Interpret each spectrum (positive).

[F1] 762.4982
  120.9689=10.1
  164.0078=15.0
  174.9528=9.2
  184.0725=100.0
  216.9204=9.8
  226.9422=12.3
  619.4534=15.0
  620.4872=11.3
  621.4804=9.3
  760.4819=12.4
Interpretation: Tentative composition C43H73NO8P+. A better scan would help confirm this. Retention time: 8.6 min.
Assigned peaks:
184.0725 C5H15NO4P+
120.9689 C2H2O4P+

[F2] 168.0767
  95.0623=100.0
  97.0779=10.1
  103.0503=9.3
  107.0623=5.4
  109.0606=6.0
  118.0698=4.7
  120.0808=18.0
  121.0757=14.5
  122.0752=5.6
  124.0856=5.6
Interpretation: The ion is C7H10N3O2+. A better scan would help confirm this. Much of the strong signal is not assigned to this ion. Retention time: 1.6 min.

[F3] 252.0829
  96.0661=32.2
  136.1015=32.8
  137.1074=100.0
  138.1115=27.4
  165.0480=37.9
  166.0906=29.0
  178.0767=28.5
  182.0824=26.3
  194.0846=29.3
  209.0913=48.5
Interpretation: Unknown. Retention time: 2.8 min.

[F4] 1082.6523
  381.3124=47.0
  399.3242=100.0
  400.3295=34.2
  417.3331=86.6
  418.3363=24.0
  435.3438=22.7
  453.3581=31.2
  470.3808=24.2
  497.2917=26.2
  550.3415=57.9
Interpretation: [2M+NH4]+ of C27H48O8S; a weak lead is CC(CCCC(C)(O)COS(=O)(=O)O)C1CCC2C3C(O)CC4CC(O)CCC4(C)C3CC(O)C12C or something close to it. Likely class: Steroids and steroid derivatives. This ion alone may not settle the call. Retention time: 4.9 min.
Assigned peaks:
435.3438 C27H47O4+
417.3331 C27H45O3+
399.3242 C27H43O2+
381.3124 C27H41O+

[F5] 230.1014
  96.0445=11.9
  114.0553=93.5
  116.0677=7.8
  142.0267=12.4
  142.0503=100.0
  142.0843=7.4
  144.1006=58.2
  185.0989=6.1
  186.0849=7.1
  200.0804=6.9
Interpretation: Ranked ion formulas (unconfirmed): C10H16NO5+ 0.73. Top candidate: [M+H]+ of C10H15NO5. If C10H16NO5+: fragments: 144.1006 C7H14NO2+, 142.0503 C6H8NO3+, 114.0553 C5H8NO2+, 96.0445 C5H6NO+. Precursor loses C3H2O3 to 144.1006. Retention time: 2.8 min.

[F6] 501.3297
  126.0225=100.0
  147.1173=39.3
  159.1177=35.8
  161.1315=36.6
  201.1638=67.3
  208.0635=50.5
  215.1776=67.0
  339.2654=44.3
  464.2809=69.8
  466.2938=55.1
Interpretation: [M+NH4]+ of C26H45NO5S; probably Taurolithocholic acid, CC(CCC(=O)NCCS(=O)(=O)O)C1CCC2C3CCC4CC(O)CCC4(C)C3CCC12C or a near isomer. A better scan would help confirm this. Retention time: 5.2 min.
Possible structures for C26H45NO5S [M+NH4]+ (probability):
Taurolithocholic acid, CC(CCC(=O)NCCS(=O)(=O)O)C1CCC2C3CCC4CC(O)CCC4(C)C3CCC12C 0.31
other 0.69
Assigned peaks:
466.2938 C26H44NO4S+ (H2O + NH3 lost)
215.1776 C16H23+
208.0635 C7H14NO4S+
201.1638 C15H21+
161.1315 C12H17+
147.1173 C11H15+
126.0225 C2H8NO3S+

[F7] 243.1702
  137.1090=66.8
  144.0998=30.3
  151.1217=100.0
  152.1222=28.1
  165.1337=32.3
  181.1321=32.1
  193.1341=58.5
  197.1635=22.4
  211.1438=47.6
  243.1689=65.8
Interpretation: Tentative composition C12H23N2O3+. Retention time: 2.3 min.
Assigned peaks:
243.1689 C12H23N2O3+ precursor
211.1438 C11H19N2O2+ (CH4O lost)
197.1635 C11H21N2O+ (CH2O2 lost)
193.1341 C11H17N2O+ (CH6O2 lost)
181.1321 C10H17N2O+ (C2H6O2 lost)
151.1217 C9H15N2+ (C3H8O3 lost)

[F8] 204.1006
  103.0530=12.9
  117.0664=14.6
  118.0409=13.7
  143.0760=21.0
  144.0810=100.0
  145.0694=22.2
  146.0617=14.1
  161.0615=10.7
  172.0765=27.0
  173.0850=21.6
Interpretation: Ion C12H14NO2+, likely [M+H]+ of C12H13NO2; structure open. Retention time: 3.4 min.

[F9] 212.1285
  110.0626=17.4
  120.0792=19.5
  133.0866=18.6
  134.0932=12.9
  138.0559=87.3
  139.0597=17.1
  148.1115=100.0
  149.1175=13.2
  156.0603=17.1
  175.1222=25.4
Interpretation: Tentative composition C11H18NO3+. Retention time: 2.6 min.

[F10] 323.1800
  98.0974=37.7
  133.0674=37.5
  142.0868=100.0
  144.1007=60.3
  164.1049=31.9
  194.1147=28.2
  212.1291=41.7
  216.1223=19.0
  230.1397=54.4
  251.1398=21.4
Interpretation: Ranked ion formulas (unconfirmed): C13H27N2O7+ 0.83. Top candidate: [M+H]+ of C13H26N2O7. If C13H27N2O7+: main product ions: 251.1398 C13H19N2O3+, 230.1397 C11H20NO4+, 216.1223 C10H18NO4+, 212.1291 C11H18NO3+, 144.1007 C7H14NO2+, 142.0868 C7H12NO2+. Retention time: 3.7 min.

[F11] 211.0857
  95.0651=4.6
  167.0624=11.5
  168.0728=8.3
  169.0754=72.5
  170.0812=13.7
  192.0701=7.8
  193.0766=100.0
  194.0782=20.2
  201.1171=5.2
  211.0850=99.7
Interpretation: Likely 1-acetyl beta carboline, CC(=O)c1nccc2c1[nH]c1ccccc12 (C13H10N2O, [M+H]+). Likely class: Harmala alkaloids. A better scan would help confirm this. Retention time: 4.6 min.
Possible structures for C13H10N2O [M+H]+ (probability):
1-acetyl beta carboline, CC(=O)c1nccc2c1[nH]c1ccccc12 0.86
other 0.14
Assigned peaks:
211.0850 C13H11N2O+ precursor
193.0766 C13H9N2+ (H2O lost)
169.0754 C11H9N2+ (C2H2O lost)

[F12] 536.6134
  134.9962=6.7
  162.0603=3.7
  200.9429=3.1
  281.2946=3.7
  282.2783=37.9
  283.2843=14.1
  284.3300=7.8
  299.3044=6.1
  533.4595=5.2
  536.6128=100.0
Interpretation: Tentative composition C37H78N+. Retention time: 9.8 min.

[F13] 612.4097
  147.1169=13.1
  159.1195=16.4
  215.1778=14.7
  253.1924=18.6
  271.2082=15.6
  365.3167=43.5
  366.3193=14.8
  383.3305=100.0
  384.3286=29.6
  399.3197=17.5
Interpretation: Tentative composition C33H58NO9+. Likely class: Steroids and steroid derivatives. Retention time: 5.1 min.
Assigned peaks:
383.3305 C27H43O+
253.1924 C19H25+
215.1778 C16H23+
147.1169 C11H15+

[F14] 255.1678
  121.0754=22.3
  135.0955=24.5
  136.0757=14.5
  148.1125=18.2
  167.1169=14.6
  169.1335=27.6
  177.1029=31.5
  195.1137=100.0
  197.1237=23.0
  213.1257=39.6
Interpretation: Fragments with one fitting formula: 121.0754 C7H9N2+. Retention time: 1.3 min.

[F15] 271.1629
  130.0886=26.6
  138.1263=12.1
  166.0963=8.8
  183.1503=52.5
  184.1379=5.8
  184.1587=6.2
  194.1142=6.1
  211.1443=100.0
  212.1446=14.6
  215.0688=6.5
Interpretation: Tentative composition C13H23N2O4+. Likely class: Carboxylic acids and derivatives. Retention time: 3.6 min.
Assigned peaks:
211.1443 C11H19N2O2+ (C2H4O2 lost)
138.1263 C9H16N+ (C4H7NO4 lost)

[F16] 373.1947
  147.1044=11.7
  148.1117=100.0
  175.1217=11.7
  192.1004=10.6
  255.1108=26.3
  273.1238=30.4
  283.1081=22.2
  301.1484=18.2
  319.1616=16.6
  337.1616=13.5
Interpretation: Precursor loses 3 H2O to 319.1616. Fragments with one fitting formula: 148.1117 C10H14N+. Retention time: 3.5 min.

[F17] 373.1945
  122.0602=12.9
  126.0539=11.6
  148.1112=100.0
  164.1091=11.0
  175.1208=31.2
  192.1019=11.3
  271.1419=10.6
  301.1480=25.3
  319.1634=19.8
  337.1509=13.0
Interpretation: Precursor loses 3 H2O to 319.1634. Fragments with one fitting formula: 148.1112 C10H14N+, 122.0602 C7H8NO+. Retention time: 2.4 min.

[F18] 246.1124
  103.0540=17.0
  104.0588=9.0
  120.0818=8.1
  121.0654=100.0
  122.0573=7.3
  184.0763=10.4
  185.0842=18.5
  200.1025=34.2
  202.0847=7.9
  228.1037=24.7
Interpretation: Tentative composition C14H16NO3+. Retention time: 3.5 min.
Assigned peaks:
202.0847 C12H12NO2+ (C2H4O lost)
185.0842 C12H11NO+•
184.0763 C12H10NO+ (C2H6O2 lost)
121.0654 C8H9O+ (C6H7NO2 lost)
103.0540 C8H7+ (C6H9NO3 lost)

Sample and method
Source given for the study: animalia
Instrument: maXis
Preparation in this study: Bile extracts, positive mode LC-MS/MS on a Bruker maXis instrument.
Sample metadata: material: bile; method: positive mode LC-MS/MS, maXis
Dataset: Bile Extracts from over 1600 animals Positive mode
